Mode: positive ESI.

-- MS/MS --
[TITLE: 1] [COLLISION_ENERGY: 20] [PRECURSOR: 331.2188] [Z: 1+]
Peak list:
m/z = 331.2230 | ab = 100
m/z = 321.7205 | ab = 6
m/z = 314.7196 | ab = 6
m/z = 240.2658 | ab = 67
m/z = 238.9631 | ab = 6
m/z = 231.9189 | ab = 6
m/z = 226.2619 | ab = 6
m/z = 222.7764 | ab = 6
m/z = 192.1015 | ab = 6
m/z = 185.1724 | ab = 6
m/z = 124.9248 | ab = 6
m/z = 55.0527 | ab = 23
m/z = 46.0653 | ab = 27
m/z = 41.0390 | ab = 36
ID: Fragments with one fitting formula: 55.0527 C4H7+, 46.0653 C2H8N+, 41.0390 C3H5+. Retention 19.5 min.

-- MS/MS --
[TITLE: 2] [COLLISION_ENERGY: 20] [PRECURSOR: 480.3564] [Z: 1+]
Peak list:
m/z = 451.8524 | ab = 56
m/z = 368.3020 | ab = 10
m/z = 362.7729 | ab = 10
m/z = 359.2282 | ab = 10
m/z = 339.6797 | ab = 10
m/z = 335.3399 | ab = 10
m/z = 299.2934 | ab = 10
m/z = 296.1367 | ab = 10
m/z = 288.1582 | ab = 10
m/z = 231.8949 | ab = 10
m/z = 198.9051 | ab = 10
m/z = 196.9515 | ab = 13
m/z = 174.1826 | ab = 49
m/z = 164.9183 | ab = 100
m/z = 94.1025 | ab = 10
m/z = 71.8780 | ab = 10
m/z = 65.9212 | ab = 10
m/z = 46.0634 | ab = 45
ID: Fragments with one fitting formula: 174.1826 C10H24NO+, 46.0634 C2H8N+. Retention 19.5 min.

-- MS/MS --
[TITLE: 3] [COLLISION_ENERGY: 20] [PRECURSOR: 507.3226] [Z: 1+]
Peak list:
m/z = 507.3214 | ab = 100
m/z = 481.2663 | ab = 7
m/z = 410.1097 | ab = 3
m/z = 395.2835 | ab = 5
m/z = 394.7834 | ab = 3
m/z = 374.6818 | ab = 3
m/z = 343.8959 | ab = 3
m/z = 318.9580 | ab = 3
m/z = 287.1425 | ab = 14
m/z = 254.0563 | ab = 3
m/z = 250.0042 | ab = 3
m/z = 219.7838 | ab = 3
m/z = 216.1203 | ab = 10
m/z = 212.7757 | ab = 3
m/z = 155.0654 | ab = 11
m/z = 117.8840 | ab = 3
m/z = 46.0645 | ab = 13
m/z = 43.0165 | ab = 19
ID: Fragments with one fitting formula: 46.0645 C2H8N+, 43.0165 C2H3O+. Retention 19.4 min.

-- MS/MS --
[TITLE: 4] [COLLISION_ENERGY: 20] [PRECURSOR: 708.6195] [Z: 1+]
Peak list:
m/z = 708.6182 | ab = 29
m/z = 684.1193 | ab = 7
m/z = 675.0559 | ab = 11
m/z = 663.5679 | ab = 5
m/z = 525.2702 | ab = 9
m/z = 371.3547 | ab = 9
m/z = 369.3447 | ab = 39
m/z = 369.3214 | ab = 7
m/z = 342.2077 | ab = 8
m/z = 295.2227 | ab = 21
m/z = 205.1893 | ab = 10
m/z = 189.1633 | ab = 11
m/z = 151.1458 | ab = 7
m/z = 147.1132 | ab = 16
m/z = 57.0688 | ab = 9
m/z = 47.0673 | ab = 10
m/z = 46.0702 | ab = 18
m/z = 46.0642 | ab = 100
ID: Fragments with one fitting formula: 57.0688 C4H9+, 46.0642 C2H8N+. Retention 19.4 min.

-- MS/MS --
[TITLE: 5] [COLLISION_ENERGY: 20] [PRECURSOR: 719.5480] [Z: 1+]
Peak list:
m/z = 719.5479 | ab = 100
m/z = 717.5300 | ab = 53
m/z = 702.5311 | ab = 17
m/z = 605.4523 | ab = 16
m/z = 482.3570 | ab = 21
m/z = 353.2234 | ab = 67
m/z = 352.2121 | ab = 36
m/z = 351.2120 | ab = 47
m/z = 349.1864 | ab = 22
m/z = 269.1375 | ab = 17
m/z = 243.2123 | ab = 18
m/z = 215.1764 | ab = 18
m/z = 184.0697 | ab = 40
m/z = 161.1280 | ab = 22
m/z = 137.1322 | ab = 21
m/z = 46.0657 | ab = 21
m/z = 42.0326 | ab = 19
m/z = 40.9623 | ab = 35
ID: Fragments with one fitting formula: 137.1322 C10H17+, 46.0657 C2H8N+, 42.0326 C2H4N+. Retention 19.5 min.

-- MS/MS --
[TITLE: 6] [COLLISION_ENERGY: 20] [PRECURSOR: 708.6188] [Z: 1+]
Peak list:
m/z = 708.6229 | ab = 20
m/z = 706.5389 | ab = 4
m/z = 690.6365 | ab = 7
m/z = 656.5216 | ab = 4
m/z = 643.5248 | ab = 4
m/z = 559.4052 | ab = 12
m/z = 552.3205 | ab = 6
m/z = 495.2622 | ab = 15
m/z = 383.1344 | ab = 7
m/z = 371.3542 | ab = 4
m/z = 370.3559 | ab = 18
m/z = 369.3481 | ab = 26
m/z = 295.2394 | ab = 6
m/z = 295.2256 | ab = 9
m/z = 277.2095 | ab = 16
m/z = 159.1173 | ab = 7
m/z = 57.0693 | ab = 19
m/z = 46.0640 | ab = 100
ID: Fragments with one fitting formula: 57.0693 C4H9+, 46.0640 C2H8N+. Retention 19.4 min.

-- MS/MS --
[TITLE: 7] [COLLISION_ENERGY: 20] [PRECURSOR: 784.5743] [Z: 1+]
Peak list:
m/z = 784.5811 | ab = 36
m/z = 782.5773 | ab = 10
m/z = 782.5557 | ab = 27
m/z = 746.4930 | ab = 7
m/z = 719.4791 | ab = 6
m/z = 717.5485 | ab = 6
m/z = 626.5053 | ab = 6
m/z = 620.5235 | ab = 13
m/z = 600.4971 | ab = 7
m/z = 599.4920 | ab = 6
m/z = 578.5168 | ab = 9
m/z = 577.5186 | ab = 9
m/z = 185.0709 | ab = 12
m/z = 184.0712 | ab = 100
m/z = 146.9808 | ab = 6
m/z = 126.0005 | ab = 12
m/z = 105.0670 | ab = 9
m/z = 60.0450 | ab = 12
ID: Probably PC 36:3, C44H82NO8P, as [M+H]+. Confidence 0.75. Retention 19.4 min.
Assigned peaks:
60.0450: C2H6NO+
184.0712: C5H15NO4P+
577.5186: C37H69O4+
600.4971: C38H66NO4+
626.5053: C33H73NO7P+
784.5811: precursor

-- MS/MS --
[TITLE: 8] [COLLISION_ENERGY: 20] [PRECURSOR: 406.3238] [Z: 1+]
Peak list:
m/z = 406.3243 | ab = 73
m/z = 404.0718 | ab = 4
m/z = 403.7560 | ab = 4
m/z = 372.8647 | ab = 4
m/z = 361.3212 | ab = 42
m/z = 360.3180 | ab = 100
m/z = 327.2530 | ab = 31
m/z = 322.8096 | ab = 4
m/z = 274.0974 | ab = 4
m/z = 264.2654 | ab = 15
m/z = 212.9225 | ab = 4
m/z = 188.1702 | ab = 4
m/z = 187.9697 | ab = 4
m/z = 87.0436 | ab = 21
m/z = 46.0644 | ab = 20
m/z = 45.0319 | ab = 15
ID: Neutral losses: CH2O2 to 360.3180. Fragments with one fitting formula: 87.0436 C4H7O2+, 46.0644 C2H8N+, 45.0319 C2H5O+. Retention 19.5 min.

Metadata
Species: Homo sapiens
Mass spectrometer: Bruker TIMS tof MS
Preparation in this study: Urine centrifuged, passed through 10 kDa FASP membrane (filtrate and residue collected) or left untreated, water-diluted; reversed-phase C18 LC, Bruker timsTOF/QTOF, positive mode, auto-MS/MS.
Material: urine
Extract: FASP filtrate
Sample: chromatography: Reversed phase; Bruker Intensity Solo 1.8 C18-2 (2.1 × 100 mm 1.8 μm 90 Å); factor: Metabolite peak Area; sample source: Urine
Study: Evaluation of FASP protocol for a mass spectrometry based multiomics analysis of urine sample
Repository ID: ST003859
